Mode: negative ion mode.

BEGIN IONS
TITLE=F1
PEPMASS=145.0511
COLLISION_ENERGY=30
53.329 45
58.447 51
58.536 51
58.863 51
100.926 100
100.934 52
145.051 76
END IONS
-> Best ion formula, uncertain: C6H9O4-. Some main peaks are unassigned, so the spectrum may be mixed. Eluted at 1.6 min.

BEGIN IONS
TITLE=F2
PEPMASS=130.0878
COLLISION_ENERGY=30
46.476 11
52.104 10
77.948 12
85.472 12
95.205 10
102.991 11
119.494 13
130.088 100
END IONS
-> Ion formula C6H12NO2-; adduct and structure open. A better scan would help confirm this. Eluted at 1.6 min.

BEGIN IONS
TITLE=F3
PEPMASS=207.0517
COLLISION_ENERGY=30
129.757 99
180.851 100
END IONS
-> Ion formula C7H11O7-; adduct and structure open. A better scan would help confirm this. Some main peaks are unassigned, so the spectrum may be mixed. Eluted at 1.6 min.

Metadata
Mass spectrometer: Thermo Orbitrap Exploris 120
Preparation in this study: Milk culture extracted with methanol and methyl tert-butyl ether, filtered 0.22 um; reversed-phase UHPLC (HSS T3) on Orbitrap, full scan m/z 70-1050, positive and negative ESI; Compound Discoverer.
This injection: group: thermophile; material: sterilized milk culture; treatment: thermophilic isolate inoculated, 55 C for 48 hours; method: negative ion mode; strain: isolate BR2
Project: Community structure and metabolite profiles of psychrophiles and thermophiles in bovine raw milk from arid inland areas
